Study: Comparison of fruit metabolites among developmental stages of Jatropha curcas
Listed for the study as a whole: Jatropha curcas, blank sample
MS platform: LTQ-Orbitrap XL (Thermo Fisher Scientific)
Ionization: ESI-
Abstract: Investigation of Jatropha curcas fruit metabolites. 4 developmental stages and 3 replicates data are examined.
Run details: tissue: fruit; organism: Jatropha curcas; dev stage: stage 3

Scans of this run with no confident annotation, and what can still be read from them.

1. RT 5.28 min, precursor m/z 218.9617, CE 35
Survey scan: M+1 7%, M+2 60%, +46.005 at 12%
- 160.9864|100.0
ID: Ion formula probably C8H5Cl2O3-. This scan alone may not settle the call. Much of the strong signal is not assigned to this ion.

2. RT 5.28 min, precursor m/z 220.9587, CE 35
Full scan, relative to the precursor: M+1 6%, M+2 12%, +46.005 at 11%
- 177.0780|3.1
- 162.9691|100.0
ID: Composition C8H5Cl2O3-; not identified further. The selected precursor is its M+2 isotope peak.

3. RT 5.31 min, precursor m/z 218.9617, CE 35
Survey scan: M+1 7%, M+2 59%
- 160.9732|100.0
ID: Ion formula probably C8H5Cl2O3-. Much of the strong signal is not assigned to this ion.

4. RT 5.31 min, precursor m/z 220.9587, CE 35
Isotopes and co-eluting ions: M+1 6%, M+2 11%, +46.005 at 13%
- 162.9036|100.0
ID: Ion formula probably C8H5Cl2O3-. The selected precursor is its M+2 isotope peak.

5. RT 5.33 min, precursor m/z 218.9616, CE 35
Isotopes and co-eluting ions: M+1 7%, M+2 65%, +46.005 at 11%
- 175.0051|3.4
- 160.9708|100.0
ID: Composition C8H5Cl2O3-; not identified further. This scan alone may not settle the call. Much of the strong signal is not assigned to this ion.

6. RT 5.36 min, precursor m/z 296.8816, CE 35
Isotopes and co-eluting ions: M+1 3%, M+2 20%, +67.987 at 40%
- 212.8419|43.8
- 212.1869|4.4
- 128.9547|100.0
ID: Reads as inorganic or metal-containing ion.

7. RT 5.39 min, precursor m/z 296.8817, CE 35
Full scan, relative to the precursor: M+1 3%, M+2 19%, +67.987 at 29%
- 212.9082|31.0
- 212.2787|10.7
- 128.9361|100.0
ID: Reads as inorganic or metal-containing ion.

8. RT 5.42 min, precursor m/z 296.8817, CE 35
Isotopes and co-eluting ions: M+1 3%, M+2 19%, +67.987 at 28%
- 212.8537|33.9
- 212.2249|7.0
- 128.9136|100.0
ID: Reads as inorganic or metal-containing ion. This scan alone may not settle the call.

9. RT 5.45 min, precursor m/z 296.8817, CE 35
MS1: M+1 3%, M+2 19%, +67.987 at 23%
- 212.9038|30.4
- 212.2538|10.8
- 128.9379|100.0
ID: Reads as inorganic or metal-containing ion. This scan alone may not settle the call.

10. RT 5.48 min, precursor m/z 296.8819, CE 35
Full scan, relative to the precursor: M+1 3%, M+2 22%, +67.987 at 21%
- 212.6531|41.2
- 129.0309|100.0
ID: Reads as inorganic or metal-containing ion. This scan alone may not settle the call.

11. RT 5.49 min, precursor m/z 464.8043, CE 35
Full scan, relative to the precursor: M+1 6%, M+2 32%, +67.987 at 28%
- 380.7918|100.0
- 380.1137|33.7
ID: Reads as inorganic or metal-containing ion.

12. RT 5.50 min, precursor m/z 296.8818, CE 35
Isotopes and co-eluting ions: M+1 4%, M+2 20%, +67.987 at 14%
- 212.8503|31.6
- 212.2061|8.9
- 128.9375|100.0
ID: Reads as inorganic or metal-containing ion. This scan alone may not settle the call.

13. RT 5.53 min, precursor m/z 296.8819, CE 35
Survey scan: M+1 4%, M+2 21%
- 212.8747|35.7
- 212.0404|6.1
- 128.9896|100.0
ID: Reads as inorganic or metal-containing ion. This scan alone may not settle the call.

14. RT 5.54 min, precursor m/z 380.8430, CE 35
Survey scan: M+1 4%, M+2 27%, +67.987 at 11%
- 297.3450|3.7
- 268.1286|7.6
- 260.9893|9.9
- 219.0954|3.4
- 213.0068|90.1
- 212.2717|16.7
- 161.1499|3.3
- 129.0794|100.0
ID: Reads as inorganic or metal-containing ion. This scan alone may not settle the call.

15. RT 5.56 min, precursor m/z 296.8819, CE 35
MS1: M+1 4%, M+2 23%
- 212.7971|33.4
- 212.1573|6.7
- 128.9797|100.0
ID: Reads as inorganic or metal-containing ion. This scan alone may not settle the call.

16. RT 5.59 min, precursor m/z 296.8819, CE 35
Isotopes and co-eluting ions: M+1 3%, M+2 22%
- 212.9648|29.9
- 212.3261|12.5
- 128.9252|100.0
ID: Reads as inorganic or metal-containing ion. This scan alone may not settle the call.

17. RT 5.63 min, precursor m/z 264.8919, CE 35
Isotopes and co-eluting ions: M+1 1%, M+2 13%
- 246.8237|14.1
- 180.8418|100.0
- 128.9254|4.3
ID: Reads as inorganic or metal-containing ion.

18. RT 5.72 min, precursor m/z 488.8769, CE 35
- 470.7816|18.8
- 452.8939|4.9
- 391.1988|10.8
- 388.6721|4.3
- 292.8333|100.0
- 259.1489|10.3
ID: Reads as inorganic or metal-containing ion.

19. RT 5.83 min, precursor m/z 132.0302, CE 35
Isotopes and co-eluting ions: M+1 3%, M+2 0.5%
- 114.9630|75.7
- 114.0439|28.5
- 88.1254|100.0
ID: Ion formula probably C4H6NO4-. This scan alone may not settle the call. Much of the strong signal is not assigned to this ion.

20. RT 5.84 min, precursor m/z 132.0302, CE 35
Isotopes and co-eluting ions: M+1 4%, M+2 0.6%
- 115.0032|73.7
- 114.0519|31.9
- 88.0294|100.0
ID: Ion formula probably C4H6NO4-. Much of the strong signal is not assigned to this ion.

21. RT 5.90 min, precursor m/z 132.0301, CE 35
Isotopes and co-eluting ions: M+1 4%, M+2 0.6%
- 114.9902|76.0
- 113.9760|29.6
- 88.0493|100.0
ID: Ion formula probably C4H6NO4-. This scan alone may not settle the call. Much of the strong signal is not assigned to this ion.

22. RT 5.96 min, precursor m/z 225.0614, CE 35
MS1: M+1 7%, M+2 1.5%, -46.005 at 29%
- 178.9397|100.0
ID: Ion formula probably C7H13O8-. Another ion of the same compound would help confirm this. Much of the strong signal is not assigned to this ion.
